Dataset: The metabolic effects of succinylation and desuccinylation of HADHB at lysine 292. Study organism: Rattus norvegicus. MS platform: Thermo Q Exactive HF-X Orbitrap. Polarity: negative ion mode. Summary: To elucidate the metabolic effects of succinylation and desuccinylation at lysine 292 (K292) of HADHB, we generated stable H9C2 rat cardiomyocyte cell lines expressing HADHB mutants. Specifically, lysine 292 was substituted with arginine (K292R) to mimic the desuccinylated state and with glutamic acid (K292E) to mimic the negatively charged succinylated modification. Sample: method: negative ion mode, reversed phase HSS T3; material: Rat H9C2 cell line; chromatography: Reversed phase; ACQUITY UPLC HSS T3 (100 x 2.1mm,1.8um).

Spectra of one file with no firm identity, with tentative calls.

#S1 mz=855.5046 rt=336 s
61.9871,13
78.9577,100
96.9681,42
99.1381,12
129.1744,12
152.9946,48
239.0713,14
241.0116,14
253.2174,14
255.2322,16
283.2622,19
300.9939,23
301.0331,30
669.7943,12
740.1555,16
Ion formula probably C45H76O13P-. Likely class: Glycerophospholipids. Estimated probability 0.83.
Assigned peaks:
  m/z 301.0331 C15H9O7-
  m/z 300.9939 C7H10O11P-
  m/z 283.2622 C18H35O2-
  m/z 255.2322 C16H31O2-
  m/z 96.9681 H2O4P-
  m/z 78.9577 O3P-

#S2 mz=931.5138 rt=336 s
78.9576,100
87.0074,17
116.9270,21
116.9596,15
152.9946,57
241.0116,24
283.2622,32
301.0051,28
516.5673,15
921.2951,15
Tentatively the lipid PI 38:5;O3 (C47H81O16P, [M-H]-). This scan alone may not settle the call. Estimated probability 0.67.
Assigned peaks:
  m/z 283.2622 C18H35O2-
  m/z 87.0074 C3H3O3-
  m/z 78.9576 O3P-

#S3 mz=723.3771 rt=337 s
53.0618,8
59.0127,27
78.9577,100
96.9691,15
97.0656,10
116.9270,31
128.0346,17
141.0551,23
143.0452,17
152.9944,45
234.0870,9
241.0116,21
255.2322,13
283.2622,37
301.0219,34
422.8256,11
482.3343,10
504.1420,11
Unassigned.

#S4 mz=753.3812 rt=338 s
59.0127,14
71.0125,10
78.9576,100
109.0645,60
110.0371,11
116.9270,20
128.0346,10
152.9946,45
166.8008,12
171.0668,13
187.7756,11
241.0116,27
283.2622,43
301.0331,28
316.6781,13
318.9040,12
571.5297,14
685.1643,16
No annotation.

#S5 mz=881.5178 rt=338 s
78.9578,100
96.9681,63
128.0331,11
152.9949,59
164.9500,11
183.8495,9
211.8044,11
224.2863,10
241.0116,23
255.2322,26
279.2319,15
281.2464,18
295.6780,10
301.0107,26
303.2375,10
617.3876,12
Likely formula C47H79O13P ([M-H]-, ion C47H78O13P-). Likely class: Glycerophospholipids. Estimated probability 0.94.
Assigned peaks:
  m/z 281.2464 C18H33O2-
  m/z 279.2319 C18H31O2-
  m/z 255.2322 C16H31O2-
  m/z 96.9681 H2O4P-
  m/z 78.9578 O3P-

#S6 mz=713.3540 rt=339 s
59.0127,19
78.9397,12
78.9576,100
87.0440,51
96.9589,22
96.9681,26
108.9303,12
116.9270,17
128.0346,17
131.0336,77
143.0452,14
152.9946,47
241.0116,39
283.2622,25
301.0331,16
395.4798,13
Not annotated.

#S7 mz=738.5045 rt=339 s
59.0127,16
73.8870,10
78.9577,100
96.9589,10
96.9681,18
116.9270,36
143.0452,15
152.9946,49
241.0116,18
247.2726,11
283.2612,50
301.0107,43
Ion formula probably C41H73NO8P-. This scan alone may not settle the call. Estimated probability 0.70.
Assigned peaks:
  m/z 283.2612 C18H35O2-
  m/z 96.9681 H2O4P-
  m/z 78.9577 O3P-
  m/z 59.0127 C2H3O2-
Chance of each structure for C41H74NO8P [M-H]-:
  CCCCCC=CCC=CCC=CCC=CCCCC(=O)NCCOP(=O)(O)OCC(O)COC(=O)CCCCCCCCCCCCCCC: 7%
  CCC=CCC=CCC=CCC=CCCCCC(=O)NCCOP(=O)(O)OCC(O)COC(=O)CCCCCCCCCCCCCCCCC: 5%
  CCC=CCC=CCC=CCCCCCC(=O)NCCOP(=O)(O)OCC(O)COC(=O)CCCCCCCCCC=CCCCCCCCC: 3%
  not listed: 85%

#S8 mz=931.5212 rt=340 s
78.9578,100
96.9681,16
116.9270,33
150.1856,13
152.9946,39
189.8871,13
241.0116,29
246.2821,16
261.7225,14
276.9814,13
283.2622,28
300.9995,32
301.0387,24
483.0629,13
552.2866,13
Tentatively the lipid PI 38:5;O3 (C47H81O16P, [M-H]-). Estimated probability 0.68.
Assigned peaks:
  m/z 301.0387 C8H13O12-
  m/z 283.2622 C18H35O2-
  m/z 276.9814 C8H5O11-
  m/z 96.9681 H2O4P-
  m/z 78.9578 O3P-

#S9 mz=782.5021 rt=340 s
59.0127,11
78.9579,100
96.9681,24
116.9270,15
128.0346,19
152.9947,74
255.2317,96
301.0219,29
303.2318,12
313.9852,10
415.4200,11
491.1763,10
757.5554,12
No annotation.

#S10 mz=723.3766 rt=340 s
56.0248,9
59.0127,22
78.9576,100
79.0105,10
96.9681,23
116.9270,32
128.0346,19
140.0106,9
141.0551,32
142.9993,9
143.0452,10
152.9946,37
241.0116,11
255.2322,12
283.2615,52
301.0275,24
No annotation.

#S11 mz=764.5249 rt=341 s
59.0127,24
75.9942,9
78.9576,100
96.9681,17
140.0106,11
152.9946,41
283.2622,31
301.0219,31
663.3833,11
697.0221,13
Ion formula probably C43H75NO8P-. Estimated probability 0.63.
Assigned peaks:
  m/z 283.2622 C18H35O2-
  m/z 140.0106 C2H7NO4P-
  m/z 96.9681 H2O4P-
  m/z 78.9576 O3P-
  m/z 59.0127 C2H3O2-
Chance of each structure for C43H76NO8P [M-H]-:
  CCCCCC=CCC=CCC=CCC=CCCCC(=O)NCCOP(=O)(O)OCC(O)COC(=O)CCCCCCCC=CCCCCCCCC: 11%
  not listed: 89%

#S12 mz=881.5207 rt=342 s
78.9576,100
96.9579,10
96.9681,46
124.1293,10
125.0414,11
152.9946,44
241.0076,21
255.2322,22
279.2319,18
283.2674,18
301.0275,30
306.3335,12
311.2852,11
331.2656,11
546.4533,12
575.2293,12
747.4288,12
Ion formula probably C47H78O13P-. This scan alone may not settle the call. Estimated probability 0.70.
Assigned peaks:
  m/z 279.2319 C18H31O2-
  m/z 255.2322 C16H31O2-
  m/z 96.9681 H2O4P-
  m/z 78.9576 O3P-

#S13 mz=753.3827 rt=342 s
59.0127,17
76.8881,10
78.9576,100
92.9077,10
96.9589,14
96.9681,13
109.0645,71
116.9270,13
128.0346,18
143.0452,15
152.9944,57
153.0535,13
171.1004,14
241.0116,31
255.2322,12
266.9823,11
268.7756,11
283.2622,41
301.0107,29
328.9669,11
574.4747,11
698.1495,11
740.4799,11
Likely formula C35H63O15P ([M-H]-, ion C35H62O15P-). Likely class: Glycerophospholipids. Estimated probability 0.84.
Assigned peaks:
  m/z 328.9669 C11H6O10P-
  m/z 283.2622 C18H35O2-
  m/z 255.2322 C16H31O2-
  m/z 109.0645 C7H9O-
  m/z 96.9681 H2O4P-
  m/z 78.9576 O3P-
  m/z 59.0127 C2H3O2-

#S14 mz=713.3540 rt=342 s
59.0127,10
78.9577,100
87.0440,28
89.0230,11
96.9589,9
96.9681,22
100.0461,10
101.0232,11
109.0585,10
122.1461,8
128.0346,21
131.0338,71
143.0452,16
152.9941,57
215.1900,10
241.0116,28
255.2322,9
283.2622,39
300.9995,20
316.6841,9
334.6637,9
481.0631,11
No confident match or formula.

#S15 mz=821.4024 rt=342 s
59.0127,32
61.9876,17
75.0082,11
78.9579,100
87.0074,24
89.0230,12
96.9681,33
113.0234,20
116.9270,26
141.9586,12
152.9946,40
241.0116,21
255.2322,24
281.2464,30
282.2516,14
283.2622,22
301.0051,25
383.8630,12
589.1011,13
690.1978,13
Unknown.
